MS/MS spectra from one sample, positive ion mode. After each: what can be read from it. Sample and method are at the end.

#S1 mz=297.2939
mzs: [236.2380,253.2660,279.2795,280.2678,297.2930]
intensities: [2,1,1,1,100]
ann: ["C16H30N+ (loss of C2H7NO)","C16H33N2+ (loss of C2H4O)","C18H35N2+ (loss of H2O)",null,"precursor"]
Assignment: C18H37N2O+; most likely C18H36N2O as [M+H]+. No structure assigned. Eluted at 190 s.

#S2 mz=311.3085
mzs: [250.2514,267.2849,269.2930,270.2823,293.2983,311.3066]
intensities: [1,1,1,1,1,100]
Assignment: Ion formula probably C19H39N2O+. Eluted at 198 s.

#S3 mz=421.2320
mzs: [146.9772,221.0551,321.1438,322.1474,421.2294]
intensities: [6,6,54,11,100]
ann: [null,null,"C12H27NaO6P+",null,"precursor"]
Assignment: Tentatively Tri(butoxyethyl)phosphate, CCCCOCCOP(=O)(OCCOCCCC)OCCOCCCC (C18H39O7P, [M+Na]+). Eluted at 198 s.
Chance of each structure for C18H39O7P [M+Na]+: Tri(butoxyethyl)phosphate, CCCCOCCOP(=O)(OCCOCCCC)OCCOCCCC: 74%; tris(5-methoxypentyl) phosphate, COCCCCCOP(=O)(OCCCCCOC)OCCCCCOC: 3%; other: 23%

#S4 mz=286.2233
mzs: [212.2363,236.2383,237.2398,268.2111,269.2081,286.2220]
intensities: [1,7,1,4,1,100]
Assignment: Precursor loses H2O to 268.2111. Candidate ion formulas, none certain: C16H32NOS+ (score 0.53, explains 73%). If right, neutral C16H31NOS, [M+H]+. Assuming C16H32NOS+: fragments: 268.2111 C16H30NS+, 236.2383 C16H30N+, 212.2363 C14H30N+. Eluted at 239 s.

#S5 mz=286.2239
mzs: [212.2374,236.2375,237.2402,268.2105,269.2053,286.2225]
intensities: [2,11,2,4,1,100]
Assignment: Precursor loses H2O to 268.2105. Candidate ion formulas, none certain: C16H32NOS+ (score 0.43, explains 74%). Eluted at 246 s.

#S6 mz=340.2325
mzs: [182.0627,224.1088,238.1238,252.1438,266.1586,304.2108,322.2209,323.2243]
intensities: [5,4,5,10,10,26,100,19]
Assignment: Precursor loses H2O to 322.2209, 2 H2O to 304.2108. Candidate ion formulas, none certain: C15H34NO7+ (score 0.60, explains 54%); C19H34NO2S+ (score 0.39, explains 73%). If right, neutral C15H33NO7, [M+H]+. Assuming C15H34NO7+: fragments: 322.2209 C15H32NO6+, 304.2108 C15H30NO5+, 266.1586 C11H24NO6+, 252.1438 C10H22NO6+. Eluted at 268 s.

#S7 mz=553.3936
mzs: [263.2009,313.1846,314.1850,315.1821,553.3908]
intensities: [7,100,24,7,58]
ann: [null,"C17H29O3S+",null,null,"precursor"]
Assignment: C30H58NaO5S+; most likely C30H58O5S as [M+Na]+. No structure assigned. Eluted at 346 s.
Chance of each structure for C30H58O5S [M+Na]+: Didodecyl 3,3'-sulphinylbispropionate, CCCCCCCCCCCCOC(=O)CC[S+]([O-])CCC(=O)OCCCCCCCCCCCC: 37%; other: 63%

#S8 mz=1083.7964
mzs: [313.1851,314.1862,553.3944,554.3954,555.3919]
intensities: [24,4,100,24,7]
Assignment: Ion formula probably C60H116NaO10S2+. This ion alone may not settle the call. Much of the strong signal is not assigned to this ion. Eluted at 350 s.

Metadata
Source given for the study: Marine Actinomycetes
Instrument: micrOTOF-Q II
Preparation in this study: Small-scale cultures in ISP2 medium extracted with butanol; analysed by LC-MS on a micrOTOF-Q II.
Medium: ISP2
Strain: cnh759
Material: culture extract
Extract: butanol
Dataset: 1000Actinomycetes-Butanol
Repository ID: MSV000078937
